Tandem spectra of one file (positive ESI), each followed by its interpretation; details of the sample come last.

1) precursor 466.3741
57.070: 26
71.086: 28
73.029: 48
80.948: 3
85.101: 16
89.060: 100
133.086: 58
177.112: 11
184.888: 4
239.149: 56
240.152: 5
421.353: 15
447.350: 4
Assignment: Ion C24H52NO7+, likely [M+NH4]+ of C24H48O7; structure open. This scan alone may not settle the call. Eluted at 313 s.
Candidates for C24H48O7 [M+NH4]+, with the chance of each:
CCCCCCCCCCCCCC(=O)OCCOCCOCCOCCOCCO (0.31)
not listed (0.69)
Peaks:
m/z 421.353 C23H49O6+ loss of CH3NO
m/z 239.149 C10H23O6+
m/z 85.101 C6H13+
m/z 73.029 C3H5O2+
m/z 71.086 C5H11+
m/z 57.070 C4H9+

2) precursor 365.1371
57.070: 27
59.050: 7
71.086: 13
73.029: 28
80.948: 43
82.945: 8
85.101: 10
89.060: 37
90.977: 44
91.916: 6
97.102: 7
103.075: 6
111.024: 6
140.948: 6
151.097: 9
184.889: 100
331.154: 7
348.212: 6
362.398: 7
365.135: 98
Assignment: Ion formula probably C20H22NaO5+. Another ion of the same compound would help confirm this. Eluted at 315 s.

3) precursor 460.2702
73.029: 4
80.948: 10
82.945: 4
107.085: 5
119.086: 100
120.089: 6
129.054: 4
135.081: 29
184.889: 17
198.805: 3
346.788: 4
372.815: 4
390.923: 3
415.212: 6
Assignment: Ion formula probably C26H38NO6+. This scan alone may not settle the call. Eluted at 315 s.
Peaks:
m/z 415.212 C24H31O6+ loss of C2H7N
m/z 135.081 C9H11O+
m/z 119.086 C9H11+
m/z 107.085 C8H11+

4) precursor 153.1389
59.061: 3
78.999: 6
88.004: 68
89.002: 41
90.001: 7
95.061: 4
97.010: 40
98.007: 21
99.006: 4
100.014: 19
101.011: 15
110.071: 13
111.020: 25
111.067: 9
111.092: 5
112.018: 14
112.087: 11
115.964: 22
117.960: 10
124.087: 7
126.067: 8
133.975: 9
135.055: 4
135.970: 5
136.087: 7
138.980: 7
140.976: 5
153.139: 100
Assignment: Ion formula probably C9H17N2+. Another ion of the same compound would help confirm this. Some main peaks are unassigned, so the spectrum may be mixed. Eluted at 315 s.

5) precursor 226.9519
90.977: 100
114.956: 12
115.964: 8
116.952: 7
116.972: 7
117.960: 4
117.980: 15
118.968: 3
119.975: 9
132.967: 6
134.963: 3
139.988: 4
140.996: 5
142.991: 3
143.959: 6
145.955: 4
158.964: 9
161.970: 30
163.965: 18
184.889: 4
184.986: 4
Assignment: Likely inorganic or metal-containing ion. Eluted at 316 s.

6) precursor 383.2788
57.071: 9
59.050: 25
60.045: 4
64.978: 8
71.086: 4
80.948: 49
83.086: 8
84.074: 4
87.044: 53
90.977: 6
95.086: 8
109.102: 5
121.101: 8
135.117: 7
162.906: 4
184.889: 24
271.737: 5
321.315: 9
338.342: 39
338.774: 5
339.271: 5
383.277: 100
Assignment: Ion formula probably C20H40NaO5+. Another ion of the same compound would help confirm this. Eluted at 317 s.

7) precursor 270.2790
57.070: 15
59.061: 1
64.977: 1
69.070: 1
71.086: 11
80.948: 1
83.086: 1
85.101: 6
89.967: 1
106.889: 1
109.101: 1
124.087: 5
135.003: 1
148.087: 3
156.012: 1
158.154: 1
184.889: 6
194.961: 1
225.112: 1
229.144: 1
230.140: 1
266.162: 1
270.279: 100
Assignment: Ion formula probably C17H36NO+. Eluted at 318 s.
Peaks:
m/z 270.279 C17H36NO+ precursor
m/z 158.154 C9H20NO+ loss of C8H16
m/z 109.101 C8H13+ loss of C9H23NO
m/z 85.101 C6H13+ loss of C11H23NO
m/z 83.086 C6H11+ loss of C11H25NO
m/z 71.086 C5H11+ loss of C12H25NO
m/z 69.070 C5H9+
m/z 57.070 C4H9+

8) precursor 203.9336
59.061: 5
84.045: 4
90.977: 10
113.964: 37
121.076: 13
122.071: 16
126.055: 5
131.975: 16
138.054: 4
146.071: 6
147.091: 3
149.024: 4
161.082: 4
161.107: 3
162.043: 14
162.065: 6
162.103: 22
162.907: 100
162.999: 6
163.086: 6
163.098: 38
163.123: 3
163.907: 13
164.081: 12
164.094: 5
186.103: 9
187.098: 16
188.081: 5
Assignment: Likely inorganic or metal-containing ion. This scan alone may not settle the call. Eluted at 319 s.

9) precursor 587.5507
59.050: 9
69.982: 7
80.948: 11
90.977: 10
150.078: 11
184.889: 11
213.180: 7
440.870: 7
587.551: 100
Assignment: Likely inorganic or metal-containing ion. This scan alone may not settle the call. Eluted at 320 s.

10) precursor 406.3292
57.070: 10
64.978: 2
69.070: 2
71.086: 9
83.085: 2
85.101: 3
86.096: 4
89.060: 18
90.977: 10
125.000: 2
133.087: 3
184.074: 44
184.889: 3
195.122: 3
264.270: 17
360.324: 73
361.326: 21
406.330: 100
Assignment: Mass differences fit CH2O2 to 360.324. Fragments with one fitting formula: 89.060 C4H9O2+, 86.096 C5H12N+, 71.086 C5H11+, 57.070 C4H9+. Possible markers: 89.060 (polyethylene glycol unit). Formula: undetermined. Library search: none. Eluted at 320 s.

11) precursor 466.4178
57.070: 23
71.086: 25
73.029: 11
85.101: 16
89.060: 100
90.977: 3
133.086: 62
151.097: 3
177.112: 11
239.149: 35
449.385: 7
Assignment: Fragments with one fitting formula: 89.060 C4H9O2+, 85.101 C6H13+, 73.029 C3H5O2+, 71.086 C5H11+, 57.070 C4H9+. Possible markers: 89.060 (polyethylene glycol unit). Formula: undetermined. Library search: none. Eluted at 321 s.

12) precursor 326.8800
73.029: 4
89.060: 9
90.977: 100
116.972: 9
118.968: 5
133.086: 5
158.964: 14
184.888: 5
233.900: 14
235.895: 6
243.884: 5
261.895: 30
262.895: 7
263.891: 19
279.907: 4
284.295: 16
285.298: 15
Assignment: Likely inorganic or metal-containing ion. Eluted at 322 s.

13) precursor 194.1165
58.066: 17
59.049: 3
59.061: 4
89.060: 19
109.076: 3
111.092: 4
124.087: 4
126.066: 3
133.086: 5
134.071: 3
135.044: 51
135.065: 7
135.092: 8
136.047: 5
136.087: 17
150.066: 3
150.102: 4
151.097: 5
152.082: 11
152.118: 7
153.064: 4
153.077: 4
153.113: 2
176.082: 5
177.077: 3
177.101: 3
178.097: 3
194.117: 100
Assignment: Ion C11H16NO2+, likely [M+H]+ of C11H15NO2; structure open. This scan alone may not settle the call. Eluted at 322 s.
Peaks:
m/z 194.117 C11H16NO2+ precursor
m/z 135.044 C8H7O2+ loss of C3H9N
m/z 59.049 C3H7O+ loss of C8H9NO
m/z 58.066 C3H8N+ loss of C8H8O2

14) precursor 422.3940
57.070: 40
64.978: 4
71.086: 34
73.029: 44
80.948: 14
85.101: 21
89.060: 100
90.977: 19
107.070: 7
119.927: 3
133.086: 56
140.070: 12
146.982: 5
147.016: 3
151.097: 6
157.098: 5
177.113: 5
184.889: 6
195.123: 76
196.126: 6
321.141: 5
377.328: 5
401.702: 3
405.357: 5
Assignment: Fragments with one fitting formula: 107.070 C4H11O3+, 89.060 C4H9O2+, 85.101 C6H13+, 73.029 C3H5O2+, 71.086 C5H11+, 57.070 C4H9+. Possible markers: 89.060 (polyethylene glycol unit). Formula: undetermined. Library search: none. Eluted at 322 s.

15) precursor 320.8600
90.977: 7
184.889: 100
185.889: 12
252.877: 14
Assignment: Likely inorganic or metal-containing ion. Eluted at 323 s.

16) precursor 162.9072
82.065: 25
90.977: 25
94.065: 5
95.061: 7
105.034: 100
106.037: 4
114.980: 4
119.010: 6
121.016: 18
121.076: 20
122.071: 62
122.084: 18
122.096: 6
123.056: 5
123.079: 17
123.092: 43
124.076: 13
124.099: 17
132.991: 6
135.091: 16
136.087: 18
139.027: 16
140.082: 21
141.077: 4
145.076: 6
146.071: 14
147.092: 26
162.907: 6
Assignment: Formula: undetermined. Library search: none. Eluted at 324 s.

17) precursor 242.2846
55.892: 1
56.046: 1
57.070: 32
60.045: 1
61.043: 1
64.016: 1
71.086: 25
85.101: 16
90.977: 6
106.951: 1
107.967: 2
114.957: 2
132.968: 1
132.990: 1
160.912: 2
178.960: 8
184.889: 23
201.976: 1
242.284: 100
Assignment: The ion is C16H36N+. This scan alone may not settle the call. Eluted at 325 s.
Peaks:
m/z 242.284 C16H36N+ precursor
m/z 85.101 C6H13+ loss of C10H23N
m/z 71.086 C5H11+ loss of C11H25N
m/z 57.070 C4H9+ loss of C12H27N

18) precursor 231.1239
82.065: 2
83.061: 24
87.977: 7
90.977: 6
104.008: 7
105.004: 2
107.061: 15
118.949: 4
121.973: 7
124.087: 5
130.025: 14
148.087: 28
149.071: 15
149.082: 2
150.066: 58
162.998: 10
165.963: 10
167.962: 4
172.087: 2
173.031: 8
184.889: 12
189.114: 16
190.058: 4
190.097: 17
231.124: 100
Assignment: Ion C12H15N4O+, likely [M+H]+ of C12H14N4O; structure open. This scan alone may not settle the call. Eluted at 326 s.
Peaks:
m/z 231.124 C12H15N4O+ precursor
m/z 190.097 C10H12N3O+ loss of C2H3N
m/z 189.114 C10H13N4+ loss of C2H2O
m/z 150.066 C7H8N3O+ loss of C5H7N
m/z 149.082 C7H9N4+ loss of C5H6O
m/z 149.071 C8H9N2O+ loss of C4H6N2
m/z 148.087 C8H10N3+ loss of C4H5NO
m/z 124.087 C6H10N3+ loss of C6H5NO
m/z 107.061 C6H7N2+ loss of C6H8N2O
m/z 83.061 C4H7N2+ loss of C8H8N2O

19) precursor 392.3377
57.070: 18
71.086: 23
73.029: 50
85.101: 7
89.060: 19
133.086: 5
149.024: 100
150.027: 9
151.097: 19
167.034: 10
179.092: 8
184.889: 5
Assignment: Ion C21H46NO5+, likely [M+NH4]+ of C21H42O5; structure open. Eluted at 327 s.
Candidates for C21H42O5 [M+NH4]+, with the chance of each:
CCCCCCCCCCCCCCOCCOCCOCCOC=O (in silico) (0.19)
not listed (0.81)
Peaks:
m/z 179.092 C7H15O5+
m/z 151.097 C6H15O4+
m/z 85.101 C6H13+
m/z 73.029 C3H5O2+
m/z 71.086 C5H11+
m/z 57.070 C4H9+

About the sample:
Organism: Homo sapiens
Instrument: Q Exactive
Run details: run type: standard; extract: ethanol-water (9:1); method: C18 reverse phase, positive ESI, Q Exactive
Tags: SEED, untargeted metabolomics, fecal
MassIVE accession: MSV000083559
